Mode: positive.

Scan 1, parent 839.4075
peak_list = [(69.0341,10,"C4H5O+"),(69.0705,7,"C5H9+"),(81.0705,11,"C6H9+"),(95.0496,15,"C6H7O+"),(95.0860,10,"C7H11+"),(97.0653,8,"C6H9O+"),(97.0762,12,"C5H9N2+"),(99.0444,10,"C5H7O2+"),(99.0921,35,"C5H11N2+"),(100.0999,8),(101.1077,100,"C5H13N2+"),(105.0703,7,"C8H9+"),(107.0859,27,"C8H11+"),(109.0651,18,"C7H9O+"),(111.0807,12,"C7H11O+"),(114.1028,9,"C5H12N3+"),(121.1013,9,"C9H13+"),(123.0807,12,"C8H11O+"),(133.1012,10,"C10H13+"),(135.0804,7,"C9H11O+"),(137.0597,36,"C8H9O2+"),(139.0755,13,"C8H11O2+"),(145.1011,8,"C11H13+"),(161.0960,15,"C11H13O+"),(167.0705,11,"C9H11O3+"),(179.1065,9,"C11H15O2+"),(299.0656,18,"C15H11N2O5+"),(399.1664,24)]
Result: Tentatively COC1C=COC2(C)Oc3c(C)c(O)c4c(O)c(c(C=NN5CCN(C)CC5)c(O)c4c3C2=O)NC(=O)C(C)=CC2OC2C(C)C(O)C(C)C(O)C(C)C(OC(C)=O)C1C or a related isomer (C43H58N4O13, [M+H]+). Class: Naphthofurans. Estimated probability 0.52. tR 430 s.
Candidates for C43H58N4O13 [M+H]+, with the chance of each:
- COC1C=COC2(C)Oc3c(C)c(O)c4c(O)c(c(C=NN5CCN(C)CC5)c(O)c4c3C2=O)NC(=O)C(C)=CC=CC(C)(O)C(O)C(C)C(O)C(C)C(OC(C)=O)C1C, p=15%
- COC1C=COC2(C)Oc3c(C)c(O)c4c(O)c(c(C=NN5CCN(C)CC5)c(O)c4c3C2=O)NC(=O)C(C)=CC=CC(CO)C(O)C(C)C(O)C(C)C(OC(C)=O)C1C, p=8%
- COC1C=COC2(C)Oc3c(C)c(O)c4c(O)c(c(C=NN5CCN(C)CC5)c(O)c4c3C2=O)NC(=O)C(C)=CC2OC2C(C)C(O)C(C)C(O)C(C)C(OC(C)=O)C1C, p=5%
- none of these, p=72%

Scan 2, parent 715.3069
peak_list = [(50.9846,6,"CNaO+"),(52.8988,5),(76.0140,5),(105.9589,6),(147.9756,6,"C2N2O6+•"),(149.1064,6),(294.1416,15,"C9H20N5O6+"),(303.3376,9),(391.1953,23),(394.0656,6,"C17H13N3NaO7+"),(572.2499,19),(618.2566,11,"C32H36N5O8+ (loss of C3H8NNaO)"),(715.3072,100,"precursor")]
Result: Tentative composition C35H44N6NaO9+. The call may need more than this one scan. Estimated probability 0.54. tR 435 s.

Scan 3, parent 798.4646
peak_list = [(61.0146,4),(71.0862,7,"C5H11+"),(81.0706,5,"C6H9+"),(83.0495,21,"C5H7O+"),(88.0763,6,"C4H10NO+"),(99.0808,12,"C6H11O+"),(109.0652,100,"C7H9O+"),(174.1128,37,"C8H16NO3+"),(243.1580,8),(330.8140,5),(699.2305,4)]
Result: Tentatively CCC(=O)OC1CC(=O)OC(C)CC=CC=CC(O)C(C)CC(CC=O)C(OC2OC(C)C(OC3CC(C)(O)C(OC(=O)CC)C(C)O3)C(N(C)C)C2O)C1C or a related isomer (C41H67NO14, [M+H]+). Estimated probability 0.53. tR 440 s.

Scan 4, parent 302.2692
peak_list = [(57.0706,6,"C4H9+"),(66.9820,4),(73.0289,23,"C3H5O2+"),(74.0970,10,"C4H12N+"),(88.0760,21,"C4H10NO+"),(102.0917,7,"C5H12NO+"),(140.1153,5),(176.1051,6),(230.2470,15),(256.2650,31),(274.2727,5),(302.2692,100,"precursor")]
Result: Ion C17H36NO3+, likely [M+H]+ of C17H35NO3; structure open. Estimated probability 0.73. tR 442 s.

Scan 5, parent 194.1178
peak_list = [(58.0659,24,"C3H8N+"),(72.8931,4),(73.9030,4),(103.9415,3),(135.0442,84,"C8H7O2+ (loss of C3H9N)"),(141.9704,11),(170.9735,11),(170.9980,5),(179.1058,4),(194.1176,100,"precursor")]
Result: Tentative composition C11H16NO2+. The call may need more than this one scan. Estimated probability 0.72. tR 443 s.
Candidates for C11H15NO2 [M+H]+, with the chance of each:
- Butyl 4-aminobenzoate, CCCCOC(=O)c1ccc(N)cc1, p=17%
- none of these, p=83%

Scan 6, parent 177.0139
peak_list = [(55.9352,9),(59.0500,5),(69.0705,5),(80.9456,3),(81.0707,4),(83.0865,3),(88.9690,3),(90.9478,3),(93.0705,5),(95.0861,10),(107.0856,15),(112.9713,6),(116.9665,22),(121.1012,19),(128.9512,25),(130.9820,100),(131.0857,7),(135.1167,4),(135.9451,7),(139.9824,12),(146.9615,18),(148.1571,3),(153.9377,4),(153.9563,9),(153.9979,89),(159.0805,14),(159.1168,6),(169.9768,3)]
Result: Likely inorganic or metal-containing ion. A better scan would help confirm this. Estimated probability 0.78. tR 443 s.

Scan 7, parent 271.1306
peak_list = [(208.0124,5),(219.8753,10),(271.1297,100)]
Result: Ion formula C15H20NaO3+; adduct and structure open. This ion alone may not settle the call. tR 448 s.

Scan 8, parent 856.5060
peak_list = [(71.8929,4),(81.0706,8,"C6H9+"),(83.0499,27,"C5H7O+"),(87.0581,4),(88.0762,11,"C4H10NO+"),(95.0861,15,"C7H11+"),(98.0844,8),(98.0966,5,"C6H12N+"),(99.0922,16),(107.0916,5),(109.0651,100,"C7H9O+"),(116.0720,5),(174.1124,49,"C8H16NO3+"),(176.9028,4),(243.1617,5),(303.3173,10),(327.0979,4),(413.7462,5),(474.2760,4),(833.1796,4)]
Result: Tentatively CCCC(=O)OC1CC(=O)OC(C)CC=CC=CC(O)C(C)CC(CC=O)C(OC2OC(C)C(OC3CC(C)(O)C(OC(=O)CC(C)C)C(C)O3)C(N(C)C)C2O)C1OC or a related isomer (C44H73NO15, [M+H]+). Class: Carboxylic acids and derivatives. Estimated probability 0.52. tR 452 s.

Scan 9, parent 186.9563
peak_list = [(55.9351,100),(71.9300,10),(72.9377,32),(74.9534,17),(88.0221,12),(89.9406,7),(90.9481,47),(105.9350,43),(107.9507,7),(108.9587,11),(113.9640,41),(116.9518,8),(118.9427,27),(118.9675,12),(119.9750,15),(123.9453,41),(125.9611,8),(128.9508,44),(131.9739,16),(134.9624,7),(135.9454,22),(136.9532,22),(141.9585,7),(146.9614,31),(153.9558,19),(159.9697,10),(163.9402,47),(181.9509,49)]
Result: Likely inorganic or metal-containing ion. Estimated probability 0.80. tR 456 s.

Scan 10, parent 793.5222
peak_list = [(86.0972,9,"C5H12N+"),(100.0761,100,"C5H10NO+"),(120.0808,6,"C8H10N+"),(154.1231,5,"C9H16NO+"),(155.1069,4),(172.1337,6,"C9H18NO2+"),(261.1592,42,"C15H21N2O2+"),(289.1552,33,"C16H21N2O3+"),(316.0879,5),(347.8846,4),(402.2374,23),(593.7610,5)]
Result: Tentative composition C44H69N6O7+. Class: Carboxylic acids and derivatives. Estimated probability 0.88. tR 457 s.

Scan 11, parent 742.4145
peak_list = [(100.0761,8,"C5H10NO+"),(176.1049,1),(224.0679,1),(283.1416,4,"C15H20N2NaO2+"),(300.1683,1),(310.1519,2,"C13H20N5O4+"),(311.1364,5,"C16H20N2NaO3+"),(328.1631,7,"C16H23N3NaO3+"),(329.1466,3),(354.1790,2,"C18H25N3NaO3+"),(396.2258,12,"C21H31N3NaO3+"),(423.2368,4),(424.2174,1),(436.2573,1),(441.2470,2,"C22H34N4NaO4+"),(442.2307,3),(454.2691,2),(501.2459,1),(527.3004,1),(543.2941,41,"C30H40N4NaO4+"),(570.3058,2,"C31H41N5NaO4+"),(571.2889,5,"C31H40N4NaO5+"),(588.3155,23,"C31H43N5NaO5+"),(589.2992,2,"C31H42N4NaO6+"),(712.4037,3,"C39H55N5NaO6+ (loss of CH2O)"),(714.4200,3,"C39H57N5NaO6+ (loss of CO)"),(724.4044,18,"C40H55N5NaO6+ (loss of H2O)"),(742.4146,100,"precursor")]
Result: [M+Na]+ of C40H57N5O7; probably Carfilzomib, CC(C)CC(NC(=O)C(CCc1ccccc1)NC(=O)CN1CCOCC1)C(=O)NC(Cc1ccccc1)C(=O)NC(CC(C)C)C(=O)C1(C)CO1 or a near isomer. Class: Polypeptides. Estimated probability 0.75. tR 458 s.
Candidates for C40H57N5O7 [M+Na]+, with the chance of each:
- Carfilzomib, CC(C)CC(NC(=O)C(CCc1ccccc1)NC(=O)CN1CCOCC1)C(=O)NC(Cc1ccccc1)C(=O)NC(CC(C)C)C(=O)C1(C)CO1, p=75%
- none of these, p=25%

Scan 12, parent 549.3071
peak_list = [(86.0969,8,"C5H12N+"),(100.0760,100,"C5H10NO+"),(120.0812,2),(261.1597,43,"C15H21N2O2+"),(289.1542,32,"C16H21N2O3+"),(402.2388,9,"C22H32N3O4+")]
Result: Tentative composition C31H41N4O5+. Estimated probability 0.76. tR 458 s.
Candidates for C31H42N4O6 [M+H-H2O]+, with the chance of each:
- CC(C)CC(NC(=O)C(CCc1ccccc1)NC(=O)CN1CCOCC1)C(=O)NC(Cc1ccccc1)C(=O)O, p=21%
- none of these, p=79%

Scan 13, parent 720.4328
peak_list = [(86.0969,10,"C5H12N+"),(100.0761,100,"C5H10NO+"),(120.0810,8,"C8H10N+"),(126.1279,3),(154.1226,4,"C9H16NO+"),(155.1068,3),(172.1334,3),(233.1647,3),(261.1597,38,"C15H21N2O2+"),(289.1546,30,"C16H21N2O3+"),(319.2013,2),(402.2387,18,"C22H32N3O4+")]
Result: [M+H]+ of C40H57N5O7; probably Carfilzomib, CC(C)CC(NC(=O)C(CCc1ccccc1)NC(=O)CN1CCOCC1)C(=O)NC(Cc1ccccc1)C(=O)NC(CC(C)C)C(=O)C1(C)CO1 or a near isomer. Class: Polypeptides. Estimated probability 0.80. tR 459 s.
Candidates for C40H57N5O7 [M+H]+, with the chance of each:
- Carfilzomib, CC(C)CC(NC(=O)C(CCc1ccccc1)NC(=O)CN1CCOCC1)C(=O)NC(Cc1ccccc1)C(=O)NC(CC(C)C)C(=O)C1(C)CO1, p=80%
- none of these, p=20%

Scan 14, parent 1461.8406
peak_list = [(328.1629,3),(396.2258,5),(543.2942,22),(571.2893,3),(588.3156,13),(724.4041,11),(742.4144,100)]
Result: Tentative composition C80H114N10NaO14+. Much of the strong signal is not assigned to this ion. tR 459 s.

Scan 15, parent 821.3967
peak_list = [(58.0658,14,"C3H8N+"),(70.0657,42,"C4H8N+"),(82.0531,2),(83.0609,3),(85.0766,10,"C4H9N2+"),(95.0860,5,"C7H11+"),(97.0764,74,"C5H9N2+"),(98.0843,100),(99.0921,59,"C5H11N2+"),(100.0998,4),(101.1077,46,"C5H13N2+"),(107.0862,2),(109.0650,3),(114.1028,7,"C5H12N3+"),(123.0807,6,"C8H11O+"),(138.1025,3),(151.0757,5,"C9H11O2+"),(163.1120,2),(297.0517,6,"C15H9N2O5+"),(299.0654,6),(300.0746,2),(303.3368,3),(337.0804,4),(354.1096,2),(379.1403,2),(380.1238,11,"C20H18N3O5+"),(397.1513,23,"C20H21N4O5+"),(398.1574,3)]
Result: Tentatively COC1C=COC2(C)Oc3c(C)c(O)c4c(c3C2=O)C(=O)C(C=NN2CCN(C)CC2)=C(NC(=O)C(C)=CC=CC(C)C(O)C(C)C(O)C(C)C(OC(C)=O)C1C)C4=O (C43H56N4O12, [M+H]+). Class: Naphthofurans. Estimated probability 0.55. tR 460 s.
Candidates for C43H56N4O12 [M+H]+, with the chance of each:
- COC1C=COC2(C)Oc3c(C)c(O)c4c(c3C2=O)C(=O)C(C=NN2CCN(C)CC2)=C(NC(=O)C(C)=CC=CC(C)C(O)C(C)C(O)C(C)C(OC(C)=O)C1C)C4=O, p=55%
- none of these, p=45%

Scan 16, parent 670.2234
peak_list = [(70.0658,76,"C4H8N+"),(83.0496,15,"C5H7O+"),(153.1388,11,"C9H17N2+"),(181.1339,34,"C10H17N2O+"),(209.1283,23,"C11H17N2O2+"),(211.1443,20,"C11H19N2O2+"),(220.0992,6),(248.0945,31,"C16H12N2O+•"),(271.9705,14,"C13H7BrNO+"),(273.9852,11,"C11H7BrN4+•"),(289.0332,9),(291.1704,73,"C16H23N2O3+"),(299.0177,68,"C15H12BrN2+"),(300.0255,34),(301.9814,11,"C14H9BrNO2+"),(317.0284,38,"C15H14BrN2O+"),(327.0125,97,"C16H12BrN2O+"),(328.0210,6),(342.0246,4,"C16H13BrN3O+"),(344.0400,13,"C16H15BrN3O+"),(353.0273,6),(355.0434,4),(362.0501,14,"C16H17BrN3O2+"),(396.0701,17,"C20H19BrN3O+"),(399.0333,14,"C19H16BrN2O3+"),(424.0653,100,"C21H19BrN3O2+"),(442.0760,22,"C21H21BrN3O3+"),(652.2108,5)]
Result: Tentatively CC(C)CC1C(=O)N2CCCC2C2(O)OC(NC(=O)C3(O)C=C4c5cccc6[nH]c(Br)c(c56)CC4N(C)C3)(C(C)C)C(=O)N12 or a related isomer (C32H40BrN5O6, [M+H]+). Class: Ergoline and derivatives. Estimated probability 0.52. tR 460 s.
Candidates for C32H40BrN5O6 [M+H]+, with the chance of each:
- CC(C)CC1C(=O)N2CCCC2C2(O)OC(NC(=O)C3(O)C=C4c5cccc6[nH]c(Br)c(c56)CC4N(C)C3)(C(C)C)C(=O)N12, p=26%
- CCC(C)C1C(=O)N2CCCC2C2(O)OC(NC(=O)C3(O)C=C4c5cccc6[nH]c(Br)c(c56)CC4N(C)C3)(C(C)C)C(=O)N12 (in silico), p=6%
- none of these, p=68%

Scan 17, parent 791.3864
peak_list = [(67.0549,15,"C5H7+"),(93.0704,28,"C7H9+"),(95.0497,26,"C6H7O+"),(95.0860,86,"C7H11+"),(97.0653,16,"C6H9O+"),(101.1078,30,"C5H13N2+"),(105.0703,21,"C8H9+"),(107.0859,59,"C8H11+"),(109.0651,31,"C7H9O+"),(109.1015,19,"C8H13+"),(111.0808,15,"C7H11O+"),(119.0858,21,"C9H11+"),(121.1014,23,"C9H13+"),(123.0807,75,"C8H11O+"),(133.1014,17,"C10H13+"),(135.0806,27,"C9H11O+"),(137.0962,14,"C9H13O+"),(145.1012,30,"C11H13+"),(147.1169,19,"C11H15+"),(151.0754,100,"C9H11O2+"),(159.1169,14,"C12H15+"),(161.0962,27,"C11H13O+"),(163.1118,76,"C11H15O+"),(173.0963,16,"C12H13O+"),(173.1326,13,"C13H17+"),(175.1119,15,"C12H15O+"),(179.1068,23,"C11H15O2+"),(191.1066,23,"C12H15O2+")]
Result: Tentatively COC1C=COC2(C)Oc3c(C)c(O)c4c(O)c(c5c(c4c3C2=O)=NC2(CCNCC2)N=5)NC(=O)C(C)=CC=CC(C)C(O)C(C)C(O)C(C)C(OC(C)=O)C1C or a related isomer (C42H54N4O11, [M+H]+). Estimated probability 0.52. tR 464 s.

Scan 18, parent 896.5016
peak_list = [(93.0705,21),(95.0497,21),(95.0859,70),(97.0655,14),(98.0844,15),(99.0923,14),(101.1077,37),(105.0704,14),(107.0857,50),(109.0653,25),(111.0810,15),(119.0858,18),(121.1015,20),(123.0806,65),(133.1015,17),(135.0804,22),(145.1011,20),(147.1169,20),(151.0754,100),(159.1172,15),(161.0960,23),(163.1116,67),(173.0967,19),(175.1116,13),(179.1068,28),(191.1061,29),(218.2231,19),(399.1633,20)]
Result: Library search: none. Formula: undetermined. By mass alone: 163.1116 C11H15O+, 161.0960 C11H13O+, 159.1172 C12H15+, 151.0754 C9H11O2+, 147.1169 C11H15+, 145.1011 C11H13+, 135.0804 C9H11O+, 133.1015 C10H13+, 123.0806 C8H11O+, 121.1015 C9H13+, 119.0858 C9H11+, 109.0653 C7H9O+, 107.0857 C8H11+, 105.0704 C8H9+, 101.1077 C5H13N2+, 95.0859 C7H11+, 95.0497 C6H7O+. tR 464 s.

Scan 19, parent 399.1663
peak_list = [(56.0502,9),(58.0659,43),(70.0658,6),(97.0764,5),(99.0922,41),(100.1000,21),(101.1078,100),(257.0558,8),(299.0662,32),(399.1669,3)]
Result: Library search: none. Formula: undetermined. By mass alone: 101.1078 C5H13N2+, 99.0922 C5H11N2+, 97.0764 C5H9N2+. tR 464 s.

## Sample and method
Mass spectrometer: Q Exactive HF
Study design: Test data set of natural product standards analysed by DDA LC-MS/MS for a mass spectrometry seminar. Runs are replicate injections at one concentration with stepped collision energy.
Preparation in this study: Natural product standards at 5 ug/mL; DDA LC-MS/MS on Q Exactive HF with stepped normalized collision energy 20-30-40.
Dose: 5 ug/mL
Method: DDA, stepped NCE 20-30-40, Q Exactive HF
Material: natural product standards
Run type: standard
Dataset: CMFI Mass Spec Seminar Test Data
